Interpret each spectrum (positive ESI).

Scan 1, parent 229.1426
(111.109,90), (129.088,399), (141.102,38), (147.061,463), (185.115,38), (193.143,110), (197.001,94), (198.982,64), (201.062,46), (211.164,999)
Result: The ion is C12H21O4+. This scan alone may not settle the call. Much of the strong signal is not assigned to this ion. Elutes at 892 s.

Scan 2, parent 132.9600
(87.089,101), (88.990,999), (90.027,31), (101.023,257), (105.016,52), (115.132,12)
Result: Likely inorganic or metal-containing ion. This scan alone may not settle the call. Estimated probability 0.78. Elutes at 1057 s.

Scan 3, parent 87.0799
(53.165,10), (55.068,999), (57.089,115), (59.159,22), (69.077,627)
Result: Best ion formula, uncertain: C5H11O+. Much of the strong signal is not assigned to this ion. Elutes at 854 s.

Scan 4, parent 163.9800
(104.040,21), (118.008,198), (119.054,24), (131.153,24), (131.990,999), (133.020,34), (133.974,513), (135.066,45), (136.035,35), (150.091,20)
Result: Reads as chromium adduct ion (CrC5H6NO2+). This scan alone may not settle the call. Estimated probability 0.69. Elutes at 1018 s.

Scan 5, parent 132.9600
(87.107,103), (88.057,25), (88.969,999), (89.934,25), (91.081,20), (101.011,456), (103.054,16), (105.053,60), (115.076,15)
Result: Likely inorganic or metal-containing ion. This scan alone may not settle the call. Estimated probability 0.78. Elutes at 956 s.

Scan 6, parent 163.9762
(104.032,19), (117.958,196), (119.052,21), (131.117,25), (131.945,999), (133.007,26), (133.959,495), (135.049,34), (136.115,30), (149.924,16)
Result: Likely inorganic or metal-containing ion. This scan alone may not settle the call. Estimated probability 0.67. Elutes at 1035 s.

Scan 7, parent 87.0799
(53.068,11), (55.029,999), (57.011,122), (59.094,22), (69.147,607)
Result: Best ion formula, uncertain: C5H11O+. This scan alone may not settle the call. Much of the strong signal is not assigned to this ion. Elutes at 850 s.

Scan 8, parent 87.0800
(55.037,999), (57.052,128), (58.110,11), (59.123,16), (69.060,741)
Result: Best ion formula, uncertain: C5H11O+. This scan alone may not settle the call. Much of the strong signal is not assigned to this ion. Elutes at 856 s.

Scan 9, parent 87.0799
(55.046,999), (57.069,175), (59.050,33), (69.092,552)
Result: Precursor loses CH2O to 57.069. Best ion formula, uncertain: C5H11O+. This scan alone may not settle the call. Much of the strong signal is not assigned to this ion. Elutes at 848 s.

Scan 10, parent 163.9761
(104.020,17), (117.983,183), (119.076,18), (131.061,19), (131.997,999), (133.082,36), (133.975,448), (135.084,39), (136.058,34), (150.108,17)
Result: Likely inorganic or metal-containing ion. This scan alone may not settle the call. Estimated probability 0.72. Elutes at 999 s.

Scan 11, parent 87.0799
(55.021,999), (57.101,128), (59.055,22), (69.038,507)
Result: Best ion formula, uncertain: C5H11O+. This scan alone may not settle the call. Much of the strong signal is not assigned to this ion. Elutes at 844 s.

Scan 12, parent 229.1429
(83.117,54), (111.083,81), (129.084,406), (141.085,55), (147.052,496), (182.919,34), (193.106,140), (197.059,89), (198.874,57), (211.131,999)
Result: Precursor loses H2O to 211.131. The ion is C12H21O4+. This scan alone may not settle the call. Much of the strong signal is not assigned to this ion. Elutes at 985 s.

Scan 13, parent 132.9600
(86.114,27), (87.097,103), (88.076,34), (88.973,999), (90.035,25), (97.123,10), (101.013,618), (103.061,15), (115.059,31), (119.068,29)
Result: Likely inorganic or metal-containing ion. This scan alone may not settle the call. Estimated probability 0.78. Elutes at 921 s.

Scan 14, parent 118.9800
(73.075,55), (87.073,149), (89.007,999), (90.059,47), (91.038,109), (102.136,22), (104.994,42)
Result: Likely inorganic or metal-containing ion. This scan alone may not settle the call. Estimated probability 0.78. Elutes at 886 s.

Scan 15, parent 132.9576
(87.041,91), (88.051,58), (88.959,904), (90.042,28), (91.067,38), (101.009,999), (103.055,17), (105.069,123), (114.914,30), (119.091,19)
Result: Likely inorganic or metal-containing ion. This scan alone may not settle the call. Estimated probability 0.76. Elutes at 845 s.

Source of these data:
Sample origin: Homo sapiens
MS platform: LTQ Orbitrap Velos (Thermo Scientific)
Study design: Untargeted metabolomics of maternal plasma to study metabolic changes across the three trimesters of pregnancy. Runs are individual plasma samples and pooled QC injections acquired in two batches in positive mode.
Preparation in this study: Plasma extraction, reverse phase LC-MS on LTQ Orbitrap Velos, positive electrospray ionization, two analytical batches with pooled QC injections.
Material: maternal plasma
Title: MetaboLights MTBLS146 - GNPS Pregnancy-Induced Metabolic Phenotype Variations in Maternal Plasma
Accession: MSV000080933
